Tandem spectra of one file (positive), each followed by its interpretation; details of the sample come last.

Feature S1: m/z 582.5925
132.966;0.071
281.299;0.095
282.279;1.000 C18H36NO+
283.280;0.249
299.305;0.205 C18H39N2O+
309.349;0.079 C22H45+
461.251;0.118
537.542;0.475
538.542;0.235
579.299;0.081
Annotation: [M+NH4]+ of C36H72N2O2; a weak lead is N-[2-(hexadecanoylamino)ethyl]octadecanamide, CCCCCCCCCCCCCCCCCC(=O)NCCNC(=O)CCCCCCCCCCCCCCC or something close to it. This scan alone may not settle the call. Elutes at 10.5 min.
Structure candidates for C36H72N2O2 [M+NH4]+, most likely first: N-[2-(hexadecanoylamino)ethyl]octadecanamide, CCCCCCCCCCCCCCCCCC(=O)NCCNC(=O)CCCCCCCCCCCCCCC: 0.67; something else: 0.33

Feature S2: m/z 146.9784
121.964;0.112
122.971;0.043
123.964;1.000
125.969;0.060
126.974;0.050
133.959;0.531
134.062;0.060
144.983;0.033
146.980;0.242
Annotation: Likely inorganic or metal-containing ion. Elutes at 10.1 min.

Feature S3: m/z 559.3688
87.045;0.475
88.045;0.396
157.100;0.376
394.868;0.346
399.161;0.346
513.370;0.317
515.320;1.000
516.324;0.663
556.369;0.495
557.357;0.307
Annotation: By mass alone: 157.100 C12H13+, 87.045 C4H7O2+. Formula: undetermined. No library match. Elutes at 10.2 min.

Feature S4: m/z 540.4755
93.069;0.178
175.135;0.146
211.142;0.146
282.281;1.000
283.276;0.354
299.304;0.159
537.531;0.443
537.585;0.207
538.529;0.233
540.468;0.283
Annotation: By mass alone: 93.069 C7H9+. Formula: undetermined. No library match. Elutes at 9.6 min.

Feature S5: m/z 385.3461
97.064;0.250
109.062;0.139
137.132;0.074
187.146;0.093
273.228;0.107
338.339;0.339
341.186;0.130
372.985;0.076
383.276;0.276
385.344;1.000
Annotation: Best ion formula, uncertain: C27H45O+. Elutes at 9.4 min.

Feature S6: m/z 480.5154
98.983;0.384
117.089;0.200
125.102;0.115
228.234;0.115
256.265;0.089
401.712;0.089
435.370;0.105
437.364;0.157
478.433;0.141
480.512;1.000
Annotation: Best ion formula, uncertain: C32H66NO+. This scan alone may not settle the call. Elutes at 9.2 min.

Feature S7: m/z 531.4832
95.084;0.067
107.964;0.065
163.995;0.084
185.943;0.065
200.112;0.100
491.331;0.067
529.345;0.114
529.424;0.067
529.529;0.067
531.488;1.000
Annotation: Best ion formula, uncertain: C32H64N2NaO2+. Another ion of the same compound would help confirm this. Elutes at 9.7 min.

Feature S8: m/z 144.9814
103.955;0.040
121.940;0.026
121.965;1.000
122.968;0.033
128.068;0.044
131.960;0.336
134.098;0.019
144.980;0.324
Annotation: Likely inorganic or metal-containing ion. Elutes at 10.1 min.

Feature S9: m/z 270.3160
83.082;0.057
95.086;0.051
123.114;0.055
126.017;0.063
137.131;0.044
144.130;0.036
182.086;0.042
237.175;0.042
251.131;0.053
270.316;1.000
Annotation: Best ion formula, uncertain: C18H40N+. Elutes at 9.4 min.

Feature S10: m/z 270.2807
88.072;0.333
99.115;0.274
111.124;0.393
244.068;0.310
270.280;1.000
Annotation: Best ion formula, uncertain: C17H36NO+. This scan alone may not settle the call. Elutes at 9.2 min.

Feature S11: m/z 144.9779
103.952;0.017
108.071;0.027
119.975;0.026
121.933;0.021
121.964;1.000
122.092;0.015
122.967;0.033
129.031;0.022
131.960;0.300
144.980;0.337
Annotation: Likely inorganic or metal-containing ion. Elutes at 10.4 min.

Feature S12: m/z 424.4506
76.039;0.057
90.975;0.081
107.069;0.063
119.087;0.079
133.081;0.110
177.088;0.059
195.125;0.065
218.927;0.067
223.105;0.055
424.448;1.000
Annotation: Best ion formula, uncertain: C28H58NO+. This scan alone may not settle the call. Elutes at 10.0 min.

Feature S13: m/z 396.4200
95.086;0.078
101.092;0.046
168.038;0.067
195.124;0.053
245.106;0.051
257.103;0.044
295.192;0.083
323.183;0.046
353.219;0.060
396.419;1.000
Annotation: Best ion formula, uncertain: C26H54NO+. This scan alone may not settle the call. Elutes at 9.4 min.

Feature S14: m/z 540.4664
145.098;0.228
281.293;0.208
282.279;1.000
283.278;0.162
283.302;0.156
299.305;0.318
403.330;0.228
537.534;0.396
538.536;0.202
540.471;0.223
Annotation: Formula: undetermined. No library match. Elutes at 9.5 min.

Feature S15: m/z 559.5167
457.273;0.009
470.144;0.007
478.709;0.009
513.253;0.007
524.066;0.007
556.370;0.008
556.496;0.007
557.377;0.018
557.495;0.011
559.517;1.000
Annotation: Best ion formula, uncertain: C34H68N2NaO2+. Another ion of the same compound would help confirm this. Elutes at 10.4 min.

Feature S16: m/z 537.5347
281.295;0.146 C18H37N2+
282.279;1.000 C18H36NO+
283.281;0.240
284.290;0.019
299.304;0.174 C18H39N2O+
300.305;0.028
417.220;0.018
477.243;0.021
479.324;0.043
537.536;0.578 precursor
Annotation: [M+H]+ of C34H68N2O2; a weak lead is N-[2-(hexadecanoylamino)ethyl]hexadecanamide, CCCCCCCCCCCCCCCC(=O)NCCNC(=O)CCCCCCCCCCCCCCC or something close to it. Class: Fatty Acyls. This scan alone may not settle the call. Elutes at 10.4 min.
Structure candidates for C34H68N2O2 [M+H]+, most likely first: N-[2-(hexadecanoylamino)ethyl]hexadecanamide, CCCCCCCCCCCCCCCC(=O)NCCNC(=O)CCCCCCCCCCCCCCC: 0.63; something else: 0.37

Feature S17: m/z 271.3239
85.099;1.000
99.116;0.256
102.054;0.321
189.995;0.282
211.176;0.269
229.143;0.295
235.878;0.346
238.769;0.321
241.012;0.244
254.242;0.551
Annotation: Formula: undetermined. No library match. Elutes at 10.3 min.

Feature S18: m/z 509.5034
253.262;0.312 C16H33N2+
254.249;0.817 C16H32NO+
255.251;0.120
271.271;0.203
281.295;0.196 C18H37N2+
282.278;0.554 C18H36NO+
283.276;0.236
299.303;0.124
300.308;0.104
509.502;1.000 precursor
Annotation: Best ion formula, uncertain: C32H65N2O2+. This scan alone may not settle the call. Elutes at 9.7 min.
Structure candidates for C32H64N2O2 [M+H]+, most likely first: N-[2-(tetradecanoylamino)ethyl]hexadecanamide, CCCCCCCCCCCCCCCC(=O)NCCNC(=O)CCCCCCCCCCCCC: 0.11; N-[4-(tetradecanoylamino)butyl]tetradecanamide, CCCCCCCCCCCCCC(=O)NCCCCNC(=O)CCCCCCCCCCCCC: 0.03; something else: 0.86

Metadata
Species: Homo sapiens
Acquired on: maXis impact HD
Sample: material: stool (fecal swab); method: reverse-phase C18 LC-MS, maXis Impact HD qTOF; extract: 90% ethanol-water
Dataset: American Gut Phase 1 - Metabolomics
